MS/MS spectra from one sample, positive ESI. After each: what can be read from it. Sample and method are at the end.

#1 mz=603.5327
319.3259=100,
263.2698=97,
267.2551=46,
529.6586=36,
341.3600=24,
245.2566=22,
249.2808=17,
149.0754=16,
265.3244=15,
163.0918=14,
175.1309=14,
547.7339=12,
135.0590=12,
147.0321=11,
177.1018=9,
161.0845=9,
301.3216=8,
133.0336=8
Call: Ion formula C39H71O4+; adduct and structure open. This scan alone may not settle the call. Much of the strong signal is not assigned to this ion. Retention time: 3067 s.

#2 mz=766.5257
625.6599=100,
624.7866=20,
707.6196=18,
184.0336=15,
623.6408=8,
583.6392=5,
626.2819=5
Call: Tentative composition C43H75NO8P+. What was isolated is the M+2 isotope of that ion. Retention time: 3068 s.

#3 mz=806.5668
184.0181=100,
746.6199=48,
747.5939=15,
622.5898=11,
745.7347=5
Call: Tentative composition C46H81NO8P+. This scan alone may not settle the call. Much of the strong signal is not assigned to this ion. Retention time: 3098 s.

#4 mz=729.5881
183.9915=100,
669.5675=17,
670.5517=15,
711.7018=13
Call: Tentative composition C41H82N2O6P+. Retention time: 3098 s.
Peaks:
- 183.9915: C7H5O4P+•
- 669.5675: C39H78N2O4P+ (loss of C2H4O2)
- 670.5517: C39H77NO5P+ (loss of C2H5NO)

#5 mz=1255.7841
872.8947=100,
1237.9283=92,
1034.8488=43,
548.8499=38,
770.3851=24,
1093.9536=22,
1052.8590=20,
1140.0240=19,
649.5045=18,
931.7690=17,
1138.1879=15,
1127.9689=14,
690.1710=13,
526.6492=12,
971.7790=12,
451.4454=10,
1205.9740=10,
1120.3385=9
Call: Tentative composition C62H115N2O23+. This ion alone may not settle the call. Much of the strong signal is not assigned to this ion. Retention time: 3112 s.

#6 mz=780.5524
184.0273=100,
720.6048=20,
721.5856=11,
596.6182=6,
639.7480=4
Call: Tentative composition C44H79NO8P+. This scan alone may not settle the call. Retention time: 3115 s.
Peaks:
- 184.0273: C8H9O3P+•

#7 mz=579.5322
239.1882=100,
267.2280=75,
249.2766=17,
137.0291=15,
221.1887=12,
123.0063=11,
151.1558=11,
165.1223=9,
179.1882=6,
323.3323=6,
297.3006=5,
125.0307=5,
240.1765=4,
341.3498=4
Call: Ion formula C37H71O4+; adduct and structure open. This scan alone may not settle the call. Much of the strong signal is not assigned to this ion. Retention time: 3141 s.

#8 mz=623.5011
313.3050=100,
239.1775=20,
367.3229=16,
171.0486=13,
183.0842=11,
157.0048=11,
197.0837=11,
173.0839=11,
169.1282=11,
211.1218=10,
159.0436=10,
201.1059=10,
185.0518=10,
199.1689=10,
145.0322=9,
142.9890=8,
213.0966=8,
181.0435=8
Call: Ion formula C41H67O4+; adduct and structure open. This scan alone may not settle the call. Much of the strong signal is not assigned to this ion. Retention time: 3158 s.

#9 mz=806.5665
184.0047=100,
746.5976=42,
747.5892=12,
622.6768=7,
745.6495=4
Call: Tentative composition C46H81NO8P+. Retention time: 3161 s.

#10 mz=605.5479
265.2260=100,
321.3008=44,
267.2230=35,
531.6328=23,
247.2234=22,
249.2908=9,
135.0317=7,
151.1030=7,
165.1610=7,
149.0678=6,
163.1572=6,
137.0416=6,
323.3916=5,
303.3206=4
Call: Ion formula C39H73O4+; adduct and structure open. This scan alone may not settle the call. Much of the strong signal is not assigned to this ion. Retention time: 3161 s.

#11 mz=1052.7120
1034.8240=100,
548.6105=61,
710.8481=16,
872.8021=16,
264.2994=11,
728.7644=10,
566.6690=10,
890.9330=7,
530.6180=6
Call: Tentative composition C54H102NO18+. This scan alone may not settle the call. Much of the strong signal is not assigned to this ion. Retention time: 3192 s.

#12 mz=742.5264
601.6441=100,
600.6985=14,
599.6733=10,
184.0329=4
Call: Tentative composition C41H75NO8P+. What was isolated is the M+2 isotope of that ion. Retention time: 3202 s.

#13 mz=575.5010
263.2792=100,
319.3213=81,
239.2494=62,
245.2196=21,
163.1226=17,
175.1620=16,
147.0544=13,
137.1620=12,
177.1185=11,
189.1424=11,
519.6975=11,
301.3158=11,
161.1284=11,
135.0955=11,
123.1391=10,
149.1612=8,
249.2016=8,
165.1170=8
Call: Ion formula C37H67O4+; adduct and structure open. This scan alone may not settle the call. Much of the strong signal is not assigned to this ion. Retention time: 3220 s.

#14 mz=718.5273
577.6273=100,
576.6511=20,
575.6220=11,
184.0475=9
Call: Tentative composition C39H75NO8P+. What was isolated is the M+2 isotope of that ion. Retention time: 3223 s.

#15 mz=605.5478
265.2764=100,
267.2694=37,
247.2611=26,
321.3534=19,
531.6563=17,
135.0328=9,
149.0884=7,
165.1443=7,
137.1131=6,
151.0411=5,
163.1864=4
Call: Ion formula C39H73O4+; adduct and structure open. This scan alone may not settle the call. Retention time: 3229 s.

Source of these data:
Source: Papio anubis
Instrument: LTQ Orbitrap Velos (Thermo Scientific)
Run details: material: fetal cardiac tissue
Data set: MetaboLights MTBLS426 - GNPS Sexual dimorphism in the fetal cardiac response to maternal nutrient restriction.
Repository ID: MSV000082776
